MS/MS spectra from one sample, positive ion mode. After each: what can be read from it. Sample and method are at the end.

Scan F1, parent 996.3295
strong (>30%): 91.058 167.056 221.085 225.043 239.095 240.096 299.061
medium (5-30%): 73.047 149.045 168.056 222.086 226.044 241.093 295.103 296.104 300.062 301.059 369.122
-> Likely siloxane background ion. Observed at 381 s.

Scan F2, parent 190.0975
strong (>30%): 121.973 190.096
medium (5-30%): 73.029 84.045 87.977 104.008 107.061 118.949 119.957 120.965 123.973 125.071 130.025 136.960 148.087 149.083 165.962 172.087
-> Neutral losses: H2O to 172.087, C2H2O to 148.087. By mass alone: 172.087 C10H10N3+, 148.087 C8H10N3+, 107.061 C6H7N2+, 84.045 C4H6NO+. Observed at 379 s.

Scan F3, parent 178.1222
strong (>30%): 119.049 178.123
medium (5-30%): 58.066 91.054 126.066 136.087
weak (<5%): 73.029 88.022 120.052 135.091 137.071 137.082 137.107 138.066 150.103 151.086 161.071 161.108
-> Best ion formula, uncertain: C11H16NO+. A better scan would help confirm this. Observed at 380 s.
Annotated peaks: 58.066 C3H8N+; 91.054 C7H7+ (loss of C4H9NO); 119.049 C8H7O+ (loss of C3H9N); 178.123 precursor
Possible structures for C11H16NO [M]+ (probability): (3-formylphenyl)methyl-trimethylazanium, C[N+](C)(C)Cc1cccc(C=O)c1: 0.24; (2-formylphenyl)methyl-trimethylazanium, C[N+](C)(C)Cc1ccccc1C=O: 0.20; trimethyl(phenacyl)azanium, C[N+](C)(C)CC(=O)c1ccccc1: 0.11; (4-formylphenyl)methyl-trimethylazanium, C[N+](C)(C)Cc1ccc(C=O)cc1: 0.03; not listed: 0.42

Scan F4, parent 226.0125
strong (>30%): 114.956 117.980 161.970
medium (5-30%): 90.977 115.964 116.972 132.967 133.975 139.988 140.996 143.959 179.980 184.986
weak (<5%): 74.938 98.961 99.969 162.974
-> Likely inorganic or metal-containing ion. Observed at 385 s.

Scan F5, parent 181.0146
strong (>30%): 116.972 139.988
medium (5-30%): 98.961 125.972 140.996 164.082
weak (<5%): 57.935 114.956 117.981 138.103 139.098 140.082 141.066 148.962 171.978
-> Likely nickel adduct ion: NiC6H9N3+. Observed at 379 s.

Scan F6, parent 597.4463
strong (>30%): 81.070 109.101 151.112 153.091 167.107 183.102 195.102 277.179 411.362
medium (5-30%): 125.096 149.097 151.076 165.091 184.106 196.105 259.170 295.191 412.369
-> By mass alone: 149.097 C10H13O+, 109.101 C8H13+, 81.070 C6H9+. Observed at 366 s.

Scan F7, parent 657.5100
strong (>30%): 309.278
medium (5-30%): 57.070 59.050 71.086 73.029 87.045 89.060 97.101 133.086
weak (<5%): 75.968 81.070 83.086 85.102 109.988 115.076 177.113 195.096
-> Best ion formula, uncertain: C39H70NaO6+. Another ion of the same compound would help confirm this. Observed at 378 s.
Annotated peaks: 57.070 C4H9+; 59.050 C3H7O+; 71.086 C5H11+; 73.029 C3H5O2+; 81.070 C6H9+; 85.102 C6H13+; 87.045 C4H7O2+; 97.101 C7H13+; 115.076 C6H11O2+

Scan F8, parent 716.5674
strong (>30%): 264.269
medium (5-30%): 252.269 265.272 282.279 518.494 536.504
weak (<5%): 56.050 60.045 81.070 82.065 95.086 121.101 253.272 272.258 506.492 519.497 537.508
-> Likely the lipid HexCer 34:1;O3 (C40H77NO9, [M+H]+). Observed at 365 s.
Annotated peaks: 252.269 C17H34N+; 264.269 C18H34N+; 282.279 C18H36NO+; 518.494 C34H64NO2+; 536.504 C34H66NO3+

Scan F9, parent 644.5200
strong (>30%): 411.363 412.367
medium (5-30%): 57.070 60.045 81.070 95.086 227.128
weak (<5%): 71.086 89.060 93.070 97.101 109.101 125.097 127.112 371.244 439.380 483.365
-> By mass alone: 95.086 C7H11+, 81.070 C6H9+, 60.045 C2H6NO+, 57.070 C4H9+. Observed at 374 s.

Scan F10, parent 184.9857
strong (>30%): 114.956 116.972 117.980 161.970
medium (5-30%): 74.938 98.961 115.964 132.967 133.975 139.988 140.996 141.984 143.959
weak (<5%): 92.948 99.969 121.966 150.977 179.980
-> Likely inorganic or metal-containing ion. Observed at 385 s.

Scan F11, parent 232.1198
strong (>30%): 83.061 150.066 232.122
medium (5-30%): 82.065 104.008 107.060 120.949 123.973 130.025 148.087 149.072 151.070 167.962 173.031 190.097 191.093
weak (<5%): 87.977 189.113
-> Likely formula C11H13N5O ([M+H]+, ion C11H14N5O+). Observed at 377 s.
Annotated peaks: 82.065 C5H8N+; 83.061 C4H7N2+; 107.060 C6H7N2+; 148.087 C8H10N3+ (loss of C3H4N2O); 149.072 C8H9N2O+ (loss of C3H5N3); 150.066 C7H8N3O+ (loss of C4H6N2); 189.113 C10H13N4+ (loss of HNCO); 191.093 C9H11N4O+ (loss of C2H3N); 232.122 precursor

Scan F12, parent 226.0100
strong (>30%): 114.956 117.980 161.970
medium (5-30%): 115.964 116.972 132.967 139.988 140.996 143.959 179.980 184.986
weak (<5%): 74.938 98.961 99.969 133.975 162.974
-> Likely inorganic or metal-containing ion. Observed at 363 s.

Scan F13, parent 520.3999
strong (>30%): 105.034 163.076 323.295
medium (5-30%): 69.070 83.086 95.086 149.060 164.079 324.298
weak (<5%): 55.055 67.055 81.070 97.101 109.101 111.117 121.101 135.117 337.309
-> Likely formula C31H50O5 ([M+NH4]+, ion C31H54NO5+). Observed at 367 s.
Annotated peaks: 69.070 C5H9+; 81.070 C6H9+; 83.086 C6H11+; 95.086 C7H11+; 97.101 C7H13+; 105.034 C7H5O+; 149.060 C9H9O2+; 163.076 C10H11O2+; 323.295 C21H39O2+
Possible structures for C31H50O5 [M+NH4]+ (probability): CCCCCCCCC=CCCCCCCCC(=O)OCC(C)OCC(C)OC(=O)c1ccccc1 (in silico): 0.09; CCCCCCCCC=CCCCCCCCC(=O)OC(C)COC(C)COC(=O)c1ccccc1 (in silico): 0.06; not listed: 0.85

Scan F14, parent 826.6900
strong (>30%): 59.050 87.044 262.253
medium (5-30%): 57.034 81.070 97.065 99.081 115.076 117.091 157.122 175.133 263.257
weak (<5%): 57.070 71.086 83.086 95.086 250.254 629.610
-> By mass alone: 115.076 C6H11O2+, 87.044 C4H7O2+, 81.070 C6H9+, 59.050 C3H7O+, 57.034 C3H5O+. Observed at 375 s.

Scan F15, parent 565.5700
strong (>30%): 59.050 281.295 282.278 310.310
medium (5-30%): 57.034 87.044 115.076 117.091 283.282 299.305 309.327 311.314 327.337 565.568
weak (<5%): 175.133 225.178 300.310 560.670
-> Composition C36H73N2O2+; not identified further. Class: Fatty Acyls. Observed at 386 s.
Annotated peaks: 57.034 C3H5O+; 59.050 C3H7O+; 87.044 C4H7O2+; 115.076 C6H11O2+; 117.091 C6H13O2+; 281.295 C18H37N2+; 299.305 C18H39N2O+; 309.327 C20H41N2+; 310.310 C20H40NO+; 327.337 C20H43N2O+; 565.568 precursor

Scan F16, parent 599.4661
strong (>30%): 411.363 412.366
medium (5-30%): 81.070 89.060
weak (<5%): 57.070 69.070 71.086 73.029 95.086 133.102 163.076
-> Likely formula C38H62O5 ([M+H]+, ion C38H63O5+). Observed at 375 s.
Annotated peaks: 71.086 C5H11+; 81.070 C6H9+; 95.086 C7H11+; 411.363 C29H47O+
Possible structures for C38H62O5 [M+H]+ (probability): CCC(CCC(C)C1CCC2C3C(=O)C=C4CC(OC(=O)CCCCCCCC(=O)O)CCC4(C)C3CCC12C)C(C)C (in silico): 0.13; CCCCCCCCCCCCC=CC12C(=O)OC3(C)OC4(C)OC(=O)C(=CC1CCCCCCCCCCCC)C4C32: 0.06; not listed: 0.81

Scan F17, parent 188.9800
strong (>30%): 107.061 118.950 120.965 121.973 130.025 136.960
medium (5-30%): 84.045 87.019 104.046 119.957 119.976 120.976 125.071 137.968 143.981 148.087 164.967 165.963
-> Likely inorganic or metal-containing ion. Observed at 364 s.

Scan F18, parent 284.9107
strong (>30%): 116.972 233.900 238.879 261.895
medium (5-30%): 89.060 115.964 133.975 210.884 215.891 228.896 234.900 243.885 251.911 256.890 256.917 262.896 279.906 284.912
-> Likely inorganic or metal-containing ion. Observed at 369 s.

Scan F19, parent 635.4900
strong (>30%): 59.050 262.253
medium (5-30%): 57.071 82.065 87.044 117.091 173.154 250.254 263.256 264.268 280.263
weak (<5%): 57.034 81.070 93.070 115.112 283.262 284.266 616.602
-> By mass alone: 173.154 C10H21O2+, 117.091 C6H13O2+, 87.044 C4H7O2+, 82.065 C5H8N+, 59.050 C3H7O+, 57.071 C4H9+. Observed at 368 s.

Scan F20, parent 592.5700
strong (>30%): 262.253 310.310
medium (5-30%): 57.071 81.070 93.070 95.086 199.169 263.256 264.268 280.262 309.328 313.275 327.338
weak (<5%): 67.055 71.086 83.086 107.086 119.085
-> A weak lead: Cer 38:2;O2, C38H73NO3, [M+H]+. Observed at 373 s.
Annotated peaks: 57.071 C4H9+; 67.055 C5H7+; 71.086 C5H11+; 81.070 C6H9+; 83.086 C6H11+; 93.070 C7H9+; 95.086 C7H11+; 107.086 C8H11+; 119.085 C9H11+; 199.169 C12H23O2+; 262.253 C18H32N+; 264.268 C18H34N+; 310.310 C20H40NO+; 313.275 C19H37O3+

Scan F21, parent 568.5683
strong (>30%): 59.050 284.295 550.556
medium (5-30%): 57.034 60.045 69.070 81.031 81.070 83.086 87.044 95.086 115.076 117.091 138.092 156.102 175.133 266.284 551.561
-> Likely the lipid Cer 36:0;O2 (C36H73NO3, [M+H]+). Observed at 379 s.
Annotated peaks: 57.034 C3H5O+; 59.050 C3H7O+; 60.045 C2H6NO+; 69.070 C5H9+; 81.070 C6H9+; 83.086 C6H11+; 87.044 C4H7O2+; 95.086 C7H11+; 115.076 C6H11O2+; 117.091 C6H13O2+; 138.092 C8H12NO+; 156.102 C8H14NO2+; 175.133 C9H19O3+; 266.284 C18H36N+; 284.295 C18H38NO+; 550.556 C36H72NO2+ (loss of H2O)

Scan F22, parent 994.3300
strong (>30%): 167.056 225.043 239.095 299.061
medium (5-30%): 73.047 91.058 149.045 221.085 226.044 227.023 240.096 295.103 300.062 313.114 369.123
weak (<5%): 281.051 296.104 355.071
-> Likely siloxane background ion. Observed at 384 s.

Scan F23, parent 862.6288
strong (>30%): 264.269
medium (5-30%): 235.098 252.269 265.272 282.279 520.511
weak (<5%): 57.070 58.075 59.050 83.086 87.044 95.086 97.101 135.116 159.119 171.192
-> A weak lead: Hex2Cer 34:1;O2, C46H87NO13, [M+H]+. Observed at 363 s.
Annotated peaks: 59.050 C3H7O+; 87.044 C4H7O2+; 95.086 C7H11+; 97.101 C7H13+; 235.098 C13H15O4+; 252.269 C17H34N+; 264.269 C18H34N+; 282.279 C18H36NO+; 520.511 C34H66NO2+

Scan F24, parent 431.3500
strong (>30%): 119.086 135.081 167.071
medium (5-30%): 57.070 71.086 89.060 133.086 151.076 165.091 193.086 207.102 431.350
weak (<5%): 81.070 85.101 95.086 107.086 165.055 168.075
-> Best ion formula, uncertain: C28H47O3+. Observed at 374 s.
Annotated peaks: 57.070 C4H9+; 71.086 C5H11+; 85.101 C6H13+; 95.086 C7H11+; 107.086 C8H11+; 119.086 C9H11+; 135.081 C9H11O+; 151.076 C9H11O2+; 165.091 C10H13O2+; 167.071 C9H11O3+; 193.086 C11H13O3+; 207.102 C12H15O3+; 431.350 precursor
Possible structures for C28H46O3 [M+H]+ (probability): CC(=CCC1=C(O)C(C)=C(C)C(=O)C1=O)CCCC(C)CCCC(C)CCCC(C)C: 0.15; CC1=C(C)C2=C(CCC(C)(CCCC(C)CCCC(C)CCCC(C)C)O2)C(=O)C1=O: 0.13; not listed: 0.72

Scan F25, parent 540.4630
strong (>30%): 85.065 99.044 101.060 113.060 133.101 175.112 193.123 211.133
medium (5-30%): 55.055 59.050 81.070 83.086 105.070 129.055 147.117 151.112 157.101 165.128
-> Best ion formula, uncertain: C32H62NO5+. Observed at 372 s.
Annotated peaks: 55.055 C4H7+; 59.050 C3H7O+; 81.070 C6H9+; 83.086 C6H11+; 85.065 C5H9O+; 99.044 C5H7O2+; 101.060 C5H9O2+; 105.070 C8H9+; 113.060 C6H9O2+; 129.055 C6H9O3+; 133.101 C10H13+; 147.117 C11H15+; 151.112 C10H15O+; 157.101 C12H13+; 165.128 C11H17O+; 175.112 C12H15O+; 193.123 C12H17O2+; 211.133 C12H19O3+

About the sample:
Organism: Homo sapiens
Mass spectrometer: Q Exactive
Method: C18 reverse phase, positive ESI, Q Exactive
Material: feces
Extract: ethanol-water (9:1)
Time: day 4
Tags: SEED, untargeted metabolomics, fecal
